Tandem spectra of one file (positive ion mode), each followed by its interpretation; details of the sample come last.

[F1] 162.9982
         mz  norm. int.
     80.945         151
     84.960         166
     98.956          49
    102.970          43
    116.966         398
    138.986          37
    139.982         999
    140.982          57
Reads as inorganic or metal-containing ion. A better scan would help confirm this. tR 1.3 min.

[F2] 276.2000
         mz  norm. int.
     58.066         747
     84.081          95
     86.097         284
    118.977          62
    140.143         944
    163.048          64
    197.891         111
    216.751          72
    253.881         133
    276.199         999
Best ion formula, uncertain: C13H27N2O4+. What was isolated is the M+1 isotope of that ion. tR 1.3 min.

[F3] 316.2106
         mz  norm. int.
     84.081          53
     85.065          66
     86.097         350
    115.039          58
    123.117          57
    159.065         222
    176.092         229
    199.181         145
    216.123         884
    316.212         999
Tentatively COC(=O)CCC(=O)OCCN1C(C)(C)CC(O)CC1(C)C (C16H29NO5, [M+H]+). tR 1.4 min.
Peak formulas, by exact mass: 84.081 C5H10N+; 85.065 C5H9O+; 86.097 C5H12N+; 115.039 C5H7O3+; 123.117 C9H15+ (loss of C7H15NO5); 159.065 C7H11O4+ (loss of C9H19NO); 176.092 C7H14NO4+ (loss of C9H16O); 216.123 C10H18NO4+ (loss of C6H12O); 316.212 C16H30NO5+ (precursor)
Possible structures for C16H29NO5 [M+H]+ (probability): COC(=O)CCC(=O)OCCN1C(C)(C)CC(O)CC1(C)C: 0.57; C=C(CC(=O)OC)OOCCN1C(C)(C)CC(O)CC1(C)C: 0.04; none of these: 0.39

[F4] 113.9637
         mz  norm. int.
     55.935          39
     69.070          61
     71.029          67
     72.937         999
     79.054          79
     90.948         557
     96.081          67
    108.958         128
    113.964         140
Probably not a sample metabolite as such: iron adduct ion, FeC2H4NO+. tR 1.4 min.

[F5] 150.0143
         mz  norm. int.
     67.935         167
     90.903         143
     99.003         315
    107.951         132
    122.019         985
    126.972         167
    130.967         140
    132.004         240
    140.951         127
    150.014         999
Losses from the precursor: H2O to 132.004, CO to 122.019. tR 1.4 min.

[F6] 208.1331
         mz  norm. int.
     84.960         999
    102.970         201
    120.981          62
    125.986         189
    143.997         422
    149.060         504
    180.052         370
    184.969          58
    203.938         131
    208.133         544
Best ion formula, uncertain: C12H18NO2+. Much of the strong signal is not assigned to this ion. tR 1.4 min.

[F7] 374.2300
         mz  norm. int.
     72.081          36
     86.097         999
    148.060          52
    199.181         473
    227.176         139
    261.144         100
[M+H]+ of C17H31N3O6; a weak lead is Ile-Ile-Glu, CCC(C)C(N)C(=O)NC(C(=O)NC(CCC(=O)O)C(=O)O)C(C)CC or something close to it. tR 1.4 min.
Peak formulas, by exact mass: 86.097 C5H12N+; 148.060 C5H10NO4+; 199.181 C11H23N2O+ (loss of C6H9NO5); 227.176 C12H23N2O2+ (loss of C5H9NO4); 261.144 C11H21N2O5+ (loss of C6H11NO)
Possible structures for C17H31N3O6 [M+H]+ (probability): Ile-Ile-Glu, CCC(C)C(N)C(=O)NC(C(=O)NC(CCC(=O)O)C(=O)O)C(C)CC: 0.16; Leu-Leu-Glu, CC(C)CC(N)C(=O)NC(CC(C)C)C(=O)NC(CCC(=O)O)C(=O)O: 0.10; Ile-Leu-Glu, CCC(C)C(N)C(=O)NC(CC(C)C)C(=O)NC(CCC(=O)O)C(=O)O: 0.07; Leu-Ile-Glu, CCC(C)C(NC(=O)C(N)CC(C)C)C(=O)NC(CCC(=O)O)C(=O)O: 0.05; none of these: 0.62

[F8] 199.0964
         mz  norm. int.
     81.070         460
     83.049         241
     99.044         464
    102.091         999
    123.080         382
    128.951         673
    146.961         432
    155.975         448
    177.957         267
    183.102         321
Small ions: 123.080 C8H11O+, 99.044 C5H7O2+, 83.049 C5H7O+, 81.070 C6H9+. tR 1.4 min.

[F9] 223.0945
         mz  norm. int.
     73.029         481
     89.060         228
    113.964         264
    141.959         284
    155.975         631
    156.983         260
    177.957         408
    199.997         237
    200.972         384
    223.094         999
The ion is C10H16NaO4+. This ion alone may not settle the call. Much of the strong signal is not assigned to this ion. tR 1.4 min.

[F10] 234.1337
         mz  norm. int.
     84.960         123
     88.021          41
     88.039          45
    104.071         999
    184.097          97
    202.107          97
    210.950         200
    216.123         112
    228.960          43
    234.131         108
Tentatively Methyl pantothenate, COC(=O)CCNC(=O)C(O)C(C)(C)CO (C10H19NO5, [M+H]+). tR 1.4 min.
Peak formulas, by exact mass: 88.039 C3H6NO2+ (loss of C7H14O3); 104.071 C4H10NO2+ (loss of C6H10O3); 184.097 C9H14NO3+ (loss of CH6O2); 202.107 C9H16NO4+ (loss of CH4O); 216.123 C10H18NO4+ (loss of H2O); 234.131 C10H20NO5+ (precursor)
Possible structures for C10H19NO5 [M+H]+ (probability): Methyl pantothenate, COC(=O)CCNC(=O)C(O)C(C)(C)CO: 0.61; none of these: 0.39

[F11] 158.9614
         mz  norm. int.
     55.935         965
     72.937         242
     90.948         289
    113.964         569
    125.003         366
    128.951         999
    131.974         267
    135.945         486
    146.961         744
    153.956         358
Reads as inorganic or metal-containing ion. tR 1.5 min.

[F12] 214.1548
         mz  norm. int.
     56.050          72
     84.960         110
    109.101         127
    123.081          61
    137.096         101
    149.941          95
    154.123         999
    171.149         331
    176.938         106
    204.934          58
Best ion formula, uncertain: C10H20N3O2+. tR 1.5 min.
Peak formulas, by exact mass: 56.050 C3H6N+ (loss of C7H14N2O2); 109.101 C8H13+ (loss of C2H7N3O2); 123.081 C8H11O+ (loss of C2H9N3O); 137.096 C9H13O+ (loss of CH7N3O); 154.123 C9H16NO+ (loss of CH4N2O); 171.149 C9H19N2O+ (loss of HNCO)
Possible structures for C10H19N3O2 [M+H]+ (probability): 2-[1-(aminomethyl)cyclohexyl]-N-carbamoylacetamide, NCC1(CC(=O)NC(N)=O)CCCCC1: 0.12; 6-[(4S,5R)-5-methyl-2-oxoimidazolidin-4-yl]hexanamide, CC1NC(=O)NC1CCCCCC(N)=O: 0.07; none of these: 0.81

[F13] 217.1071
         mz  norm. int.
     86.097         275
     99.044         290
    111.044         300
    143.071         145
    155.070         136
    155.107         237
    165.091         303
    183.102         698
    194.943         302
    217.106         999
Small ions: 155.107 C9H15O2+, 155.070 C8H11O3+, 143.071 C7H11O3+, 111.044 C6H7O2+, 99.044 C5H7O2+, 86.097 C5H12N+. Often a marker: 86.097 (leucine or isoleucine immonium); isomers are possible. tR 1.5 min.

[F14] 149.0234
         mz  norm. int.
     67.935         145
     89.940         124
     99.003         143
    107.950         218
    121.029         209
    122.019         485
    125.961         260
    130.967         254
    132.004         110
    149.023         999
Best ion formula, uncertain: C8H5O3+. A better scan would help confirm this. Much of the strong signal is not assigned to this ion. tR 1.5 min.

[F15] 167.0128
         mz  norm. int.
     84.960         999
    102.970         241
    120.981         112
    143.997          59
Reads as inorganic or metal-containing ion. tR 1.5 min.

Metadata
Source given for the study: environmental samples
Instrument: Q Exactive
Preparation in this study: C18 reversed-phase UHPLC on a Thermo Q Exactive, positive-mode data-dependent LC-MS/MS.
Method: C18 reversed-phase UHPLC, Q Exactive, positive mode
Study: EMP 500 Metabolomics
Tags: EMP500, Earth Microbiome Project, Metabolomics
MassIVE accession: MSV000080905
